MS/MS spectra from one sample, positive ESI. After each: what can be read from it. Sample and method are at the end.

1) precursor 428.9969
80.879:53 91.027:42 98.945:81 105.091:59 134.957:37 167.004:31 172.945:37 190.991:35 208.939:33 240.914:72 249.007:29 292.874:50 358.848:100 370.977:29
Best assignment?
Reads as inorganic or metal-containing ion. It comes off at 488 s.

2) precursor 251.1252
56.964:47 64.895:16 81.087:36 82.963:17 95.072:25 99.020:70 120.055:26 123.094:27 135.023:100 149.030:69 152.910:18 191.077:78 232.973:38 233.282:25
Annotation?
Ion formula probably C12H20NaO4+. It comes off at 489 s.

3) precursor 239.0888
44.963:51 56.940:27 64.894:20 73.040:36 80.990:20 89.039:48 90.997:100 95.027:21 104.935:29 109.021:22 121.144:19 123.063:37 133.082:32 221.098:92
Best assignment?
No formula scored well. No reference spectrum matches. It comes off at 492 s.

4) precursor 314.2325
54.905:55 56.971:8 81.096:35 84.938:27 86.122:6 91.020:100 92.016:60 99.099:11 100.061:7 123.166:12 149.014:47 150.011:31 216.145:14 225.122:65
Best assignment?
Ion formula probably C17H32NO4+. A better scan would help confirm this. Much of the strong signal is not assigned to this ion. It comes off at 490 s.

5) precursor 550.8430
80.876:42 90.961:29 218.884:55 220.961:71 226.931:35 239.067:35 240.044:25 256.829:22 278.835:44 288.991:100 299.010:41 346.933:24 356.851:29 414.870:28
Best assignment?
Reads as inorganic or metal-containing ion. It comes off at 482 s.

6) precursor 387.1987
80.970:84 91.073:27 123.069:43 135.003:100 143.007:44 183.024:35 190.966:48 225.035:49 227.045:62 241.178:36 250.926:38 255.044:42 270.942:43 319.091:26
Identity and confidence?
No formula scored well. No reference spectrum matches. It comes off at 492 s.

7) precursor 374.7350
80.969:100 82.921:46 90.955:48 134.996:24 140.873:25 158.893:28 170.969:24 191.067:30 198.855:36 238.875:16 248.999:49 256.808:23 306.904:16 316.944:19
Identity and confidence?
Reads as inorganic or metal-containing ion. It comes off at 485 s.

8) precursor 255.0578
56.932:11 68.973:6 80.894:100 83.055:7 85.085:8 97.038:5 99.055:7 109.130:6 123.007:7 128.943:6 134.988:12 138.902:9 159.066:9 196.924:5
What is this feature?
No formula scored well. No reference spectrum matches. It comes off at 484 s.

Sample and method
Organism or sample type: Homo sapiens
Instrument: Orbitrap Eclipse
Study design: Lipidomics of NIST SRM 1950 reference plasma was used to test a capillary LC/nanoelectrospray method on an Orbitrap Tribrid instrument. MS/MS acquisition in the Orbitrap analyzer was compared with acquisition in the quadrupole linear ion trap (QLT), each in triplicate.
Method: MS/MS in quadrupole linear ion trap
Material: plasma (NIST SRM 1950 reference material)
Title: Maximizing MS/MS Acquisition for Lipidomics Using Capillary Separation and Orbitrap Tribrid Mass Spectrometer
